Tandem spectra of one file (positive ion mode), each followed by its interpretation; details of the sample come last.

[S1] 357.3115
strong (>30%): 84.0811 [C5H10N+] 357.3113 [C20H41N2O3+ (precursor)] 130.0865 [C6H12NO2+]
medium (5-30%): 129.1024 [C6H13N2O+] 147.1133 [C6H15N2O2+] 85.0842
weak (<5%): 102.0913 [C5H12NO+] 95.0861
Result: Ion C20H41N2O3+, likely [M+H]+ of C20H40N2O3; structure open. Class: Carboxylic acids and derivatives. It comes off at 11.9 min.
Ranked candidates for C20H40N2O3 [M+H]+: 0.13 N6-myristoyl lysine, CCCCCCCCCCCCCC(=O)NCCCCC(N)C(=O)O | 0.13 Lys-C14:0, CCCCCCCCCCCCCC(=O)NC(CCCCN)C(=O)O | 0.74 something else

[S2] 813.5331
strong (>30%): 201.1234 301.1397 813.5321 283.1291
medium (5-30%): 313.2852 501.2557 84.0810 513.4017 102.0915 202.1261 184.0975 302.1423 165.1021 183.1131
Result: Small ions: 102.0915 C5H12NO+, 84.0810 C5H10N+. No confident formula. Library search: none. It comes off at 11.3 min.

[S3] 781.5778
strong (>30%): 781.5767 [C41H77N6O8+ (precursor)] 285.1442 [C13H21N2O5+] 267.1332 [C13H19N2O4+] 168.1014 [C9H14NO2+] 185.1280 [C9H17N2O2+] 395.3261 [C23H43N2O3+]
medium (5-30%): 387.2596 [C18H35N4O5+] 296.2941 [C19H38NO+] 203.1389 [C9H19N2O3+] 313.3210 [C19H41N2O+] 186.1122 [C9H16NO3+] 497.4416 [C28H57N4O3+] 469.2639 [C22H37N4O7+] 86.0962 [C5H12N+]
Result: Ion C41H77N6O8+, likely [M+H]+ of C41H76N6O8; structure open. It comes off at 12.0 min.
Ranked candidates for C41H76N6O8 [M+H]+: 0.20 CCCCCCCCCCCCCC(=O)NCCCCCNC(=O)CCC(=O)NCCCCCNC(=O)CCC(=O)NCCCCCNC(=O)CCC(=O)O (in silico) | 0.80 something else

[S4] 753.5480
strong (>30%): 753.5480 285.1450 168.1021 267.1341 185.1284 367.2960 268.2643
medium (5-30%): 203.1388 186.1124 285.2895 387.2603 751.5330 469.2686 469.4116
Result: No confident formula. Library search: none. It comes off at 11.0 min.

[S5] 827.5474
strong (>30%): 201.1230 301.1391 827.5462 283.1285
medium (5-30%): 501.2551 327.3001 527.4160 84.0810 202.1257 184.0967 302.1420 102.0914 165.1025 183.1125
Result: Small ions: 165.1025 C9H13N2O+, 102.0914 C5H12NO+, 84.0810 C5H10N+. No confident formula. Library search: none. It comes off at 11.7 min.

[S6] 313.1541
strong (>30%): 120.0804 [C8H10N+]
medium (5-30%): 86.0967 [C5H12N+] 185.1276 157.1330 84.0805 [C5H10N+] 313.1551 [C18H21N2O3+ (precursor)] 103.0539 [C8H7+] 166.0861 [C9H12NO2+] 121.0838 143.1176 [C7H15N2O+] 129.1025 [C6H13N2O+] 110.0710 311.0806 116.0708 [C5H10NO2+]
Result: [M+H]+ of C18H20N2O3; probably Phe-Phe, NC(Cc1ccccc1)C(=O)NC(Cc1ccccc1)C(=O)O or a near isomer. Class: Carboxylic acids and derivatives. It comes off at 5.7 min.
Ranked candidates for C18H20N2O3 [M+H]+: 0.82 Phe-Phe, NC(Cc1ccccc1)C(=O)NC(Cc1ccccc1)C(=O)O | 0.18 something else

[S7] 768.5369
strong (>30%): 376.2590 [C21H34N3O3+] 398.2408 393.2853 [C21H37N4O3+]
medium (5-30%): 377.2623 394.2870 582.8580
weak (<5%): 395.2324 [C24H31N2O3+] 583.3582
Result: [2M+NH4]+ of C21H33N3O3; best candidate, uncertain: CC(C)(C)C(=O)Nc1cc(NC(=O)C(C)(C)C)cc(NC(=O)C(C)(C)C)c1. Class: Benzene and substituted derivatives. Another ion of the same compound would help confirm this. It comes off at 10.5 min.

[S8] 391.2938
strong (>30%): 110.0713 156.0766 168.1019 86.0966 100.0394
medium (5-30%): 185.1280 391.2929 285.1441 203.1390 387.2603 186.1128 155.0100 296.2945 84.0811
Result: Small ions: 156.0766 C6H10N3O2+, 110.0713 C5H8N3+, 100.0394 C4H6NO2+, 86.0966 C5H12N+, 84.0811 C5H10N+. No confident formula. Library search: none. It comes off at 12.2 min.

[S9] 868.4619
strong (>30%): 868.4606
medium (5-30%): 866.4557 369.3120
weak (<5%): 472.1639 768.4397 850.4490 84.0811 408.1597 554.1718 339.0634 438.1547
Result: Neutral losses: H2O to 850.4490. Small ions: 84.0811 C5H10N+. No confident formula. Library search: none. It comes off at 11.8 min.

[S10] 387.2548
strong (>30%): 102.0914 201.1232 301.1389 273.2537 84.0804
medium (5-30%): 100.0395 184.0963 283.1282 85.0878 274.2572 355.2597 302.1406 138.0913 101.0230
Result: Small ions: 138.0913 C8H12NO+, 102.0914 C5H12NO+, 101.0230 C4H5O3+, 100.0395 C4H6NO2+, 84.0804 C5H10N+. No confident formula. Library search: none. It comes off at 10.0 min.

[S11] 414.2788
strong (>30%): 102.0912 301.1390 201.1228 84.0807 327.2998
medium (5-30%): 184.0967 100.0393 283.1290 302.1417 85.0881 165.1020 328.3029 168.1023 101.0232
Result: Small ions: 101.0232 C4H5O3+, 100.0393 C4H6NO2+, 84.0807 C5H10N+. No confident formula. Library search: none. It comes off at 11.7 min.

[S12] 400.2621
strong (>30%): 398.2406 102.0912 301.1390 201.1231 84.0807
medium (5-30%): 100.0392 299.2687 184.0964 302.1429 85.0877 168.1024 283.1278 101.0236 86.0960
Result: Small ions: 168.1024 C9H14NO2+, 101.0236 C4H5O3+, 100.0392 C4H6NO2+, 86.0960 C5H12N+, 84.0807 C5H10N+. No confident formula. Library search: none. It comes off at 10.7 min.

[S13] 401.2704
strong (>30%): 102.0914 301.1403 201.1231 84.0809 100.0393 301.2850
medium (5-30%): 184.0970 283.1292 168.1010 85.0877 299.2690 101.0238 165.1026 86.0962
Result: Small ions: 165.1026 C9H13N2O+, 102.0914 C5H12NO+, 101.0238 C4H5O3+, 100.0393 C4H6NO2+, 86.0962 C5H12N+, 84.0809 C5H10N+. No confident formula. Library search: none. It comes off at 11.2 min.

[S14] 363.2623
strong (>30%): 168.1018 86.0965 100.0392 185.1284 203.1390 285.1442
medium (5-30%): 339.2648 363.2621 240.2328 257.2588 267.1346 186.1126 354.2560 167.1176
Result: Small ions: 100.0392 C4H6NO2+, 86.0965 C5H12N+. Ranked ion formulas (unconfirmed): C21H35N2O3+ (80% of fragment height). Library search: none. It comes off at 9.8 min.

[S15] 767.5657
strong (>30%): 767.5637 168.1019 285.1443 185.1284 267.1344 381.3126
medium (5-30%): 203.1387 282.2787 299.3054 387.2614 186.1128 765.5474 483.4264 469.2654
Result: No confident formula. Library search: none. It comes off at 11.5 min.

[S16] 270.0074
strong (>30%): 270.0069 [C11H12NOS3+ (precursor)]
medium (5-30%): 254.9840 [C10H9NOS3+•] 181.9853 [C8H6OS2+•] 222.0038 [C10H8NOS2+ loss of CH4S] 164.0167 [C8H6NOS+] 146.0592 [C9H8NO+] 150.0127 [C8H6OS+•] 180.9776 [C8H5OS2+ loss of C3H7NS] 90.9670 [C2H3S2+] 118.0407 [C8H6O+•] 163.0213 [C9H7OS+] 190.0312 [C10H8NOS+ loss of CH4S2] 239.9627 95.0855
Result: Tentative composition C11H12NOS3+. It comes off at 10.8 min.
Ranked candidates for C11H11NOS3 [M+H]+: 0.14 CSc1nsc(SC)c1-c1ccc(O)cc1 (in silico) | 0.86 something else

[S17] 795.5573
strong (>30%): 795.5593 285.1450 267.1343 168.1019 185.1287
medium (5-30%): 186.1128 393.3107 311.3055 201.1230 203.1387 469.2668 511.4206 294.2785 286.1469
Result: No confident formula. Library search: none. It comes off at 11.5 min.

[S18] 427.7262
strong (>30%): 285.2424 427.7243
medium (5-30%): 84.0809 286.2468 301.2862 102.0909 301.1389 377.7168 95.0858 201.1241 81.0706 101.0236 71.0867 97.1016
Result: Small ions: 101.0236 C4H5O3+, 97.1016 C7H13+, 95.0858 C7H11+, 84.0809 C5H10N+, 81.0706 C6H9+. No confident formula. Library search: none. It comes off at 11.1 min.

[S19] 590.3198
strong (>30%): 231.0968 [C9H15N2O5+] 120.0804 [C8H10N+]
medium (5-30%): 219.1482 [C13H19N2O+] 86.0963 [C5H12N+] 590.3160 [C29H44N5O8+ (precursor)] 70.0652 [C4H8N+] 232.1005 247.1427 360.2268 [C20H30N3O3+] 344.1814 [C15H26N3O6+]
weak (<5%): 72.0811 [C4H10N+]
Result: Tentative composition C29H44N5O8+. It comes off at 6.6 min.
Ranked candidates for C29H43N5O8 [M+H]+: 0.38 CC(C)CC(N)C(=O)NC(C(=O)NC(Cc1ccccc1)C(=O)N1CCCC1C(=O)NC(CC(=O)O)C(=O)O)C(C)C | 0.62 something else

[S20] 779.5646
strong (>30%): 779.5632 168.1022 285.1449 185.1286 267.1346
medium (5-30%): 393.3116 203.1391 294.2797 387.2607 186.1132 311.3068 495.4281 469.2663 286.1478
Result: No confident formula. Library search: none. It comes off at 11.4 min.

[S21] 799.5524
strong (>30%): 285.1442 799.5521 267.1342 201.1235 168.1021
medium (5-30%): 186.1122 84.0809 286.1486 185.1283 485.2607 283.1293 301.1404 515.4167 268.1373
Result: Small ions: 84.0809 C5H10N+. No confident formula. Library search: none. It comes off at 11.8 min.

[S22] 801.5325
strong (>30%): 201.1239 [C9H17N2O3+] 301.1404 801.5341 [C39H73N6O11+ (precursor)] 283.1297
medium (5-30%): 501.2576 301.2858 [C17H37N2O2+] 84.0816 [C5H10N+] 184.0983 501.4018 [C26H53N4O5+] 102.0915 [C5H12NO+] 202.1264 302.1444 165.1024 [C9H13N2O+] 202.1078
Result: Tentative composition C39H73N6O11+. It comes off at 11.3 min.

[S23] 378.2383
strong (>30%): 120.0804 [C8H10N+] 219.1487 [C13H19N2O+]
medium (5-30%): 247.1440 [C14H19N2O2+] 72.0804 [C4H10N+] 121.0844 86.0961 [C5H12N+] 84.0806 [C5H10N+]
weak (<5%): 220.1544 248.1454 70.0653 129.1024 231.1693 103.0545
Result: [M+H]+ of C20H31N3O4; a weak lead is Phe-Leu-Val, CC(C)CC(NC(=O)C(N)Cc1ccccc1)C(=O)NC(C(=O)O)C(C)C or something close to it. Class: Polypeptides. It comes off at 6.8 min.

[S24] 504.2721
strong (>30%): 504.2710 [C24H43NO8P+ (precursor)] 289.2157 [C19H29O2+] 363.2533 [C22H35O4+]
medium (5-30%): 461.2295 [C22H38O8P+ loss of C2H5N] 165.1275 [C11H17O+] 98.9845 [H4O4P+] 376.2590 [C19H39NO4P+] 443.2195 [C22H36O7P+ loss of C2H7NO] 191.1433 [C13H19O+] 486.2618 [C24H41NO7P+ loss of H2O] 173.0209 [C3H10O6P+] 332.2586 [C21H34NO2+] 163.1110 [C11H15O+] 345.2447
Result: Ion C24H43NO8P+, likely [M+H]+ of C24H42NO8P; structure open. Class: Glycerophospholipids. It comes off at 10.1 min.

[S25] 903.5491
strong (>30%): 452.2770 [C21H43NO7P+] 311.2579 [C19H35O3+]
medium (5-30%): 453.2802 312.2614 903.5458 [C42H85N2O14P2+ (precursor)]
weak (<5%): 280.2634 [C18H34NO+] 216.0635 [C5H15NO6P+] 434.2666 391.2243 155.0104
Result: Tentative composition C42H85N2O14P2+. Class: Glycerophospholipids. It comes off at 11.9 min.

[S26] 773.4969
strong (>30%): 398.2414
medium (5-30%): 399.2449 773.4979 [C42H66N6NaO6+ (precursor)] 201.1236 [C9H17N2O3+]
weak (<5%): 301.1391 283.1293
Result: [2M+Na]+ of C21H33N3O3; best candidate, uncertain: CC(C)(C)C(=O)Nc1cc(NC(=O)C(C)(C)C)cc(NC(=O)C(C)(C)C)c1. Another ion of the same compound would help confirm this. It comes off at 10.2 min.

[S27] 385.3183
strong (>30%): 385.3166 [C20H41N4O3+ (precursor)] 84.0808 [C5H10N+] 383.3256 130.0868 [C6H12NO2+]
medium (5-30%): 116.0704 [C5H10NO2+] 158.0925 [C6H12N3O2+] 129.1021 [C6H13N2O+] 70.0653 [C4H8N+] 175.1191 [C6H15N4O2+] 147.1129 [C6H15N2O2+] 112.0869 [C5H10N3+] 115.0865 [C5H11N2O+] 95.0854 [C7H11+] 85.0843
Result: [M+H]+ of C20H40N4O3; probably C14:0 N-Acyl Arginine, CCCCCCCCCCCCCC(=O)NC(CCCN=C(N)N)C(=O)O or a near isomer. A better scan would help confirm this. It comes off at 12.2 min.
Ranked candidates for C20H40N4O3 [M+H]+: 0.21 C14:0 N-Acyl Arginine, CCCCCCCCCCCCCC(=O)NC(CCCN=C(N)N)C(=O)O | 0.79 something else

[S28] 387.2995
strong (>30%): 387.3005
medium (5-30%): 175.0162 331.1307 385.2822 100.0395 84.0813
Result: Small ions: 100.0395 C4H6NO2+, 84.0813 C5H10N+. No confident formula. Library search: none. It comes off at 10.8 min.

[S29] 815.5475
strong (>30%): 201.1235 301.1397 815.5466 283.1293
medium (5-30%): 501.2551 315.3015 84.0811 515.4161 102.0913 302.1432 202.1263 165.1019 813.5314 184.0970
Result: Small ions: 102.0913 C5H12NO+, 84.0811 C5H10N+. No confident formula. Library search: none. It comes off at 11.8 min.

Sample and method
The study covers: Burkholderia thailandensis E264, Vibrio coralliilyticus, Pseudoalteromonas
Instrument: impact II
Study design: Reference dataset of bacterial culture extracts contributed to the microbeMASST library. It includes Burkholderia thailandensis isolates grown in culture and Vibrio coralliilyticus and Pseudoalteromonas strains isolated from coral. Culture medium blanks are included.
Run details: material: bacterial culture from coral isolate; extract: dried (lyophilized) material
Tags: microbeMAAST, Burkholderia, Virbrio
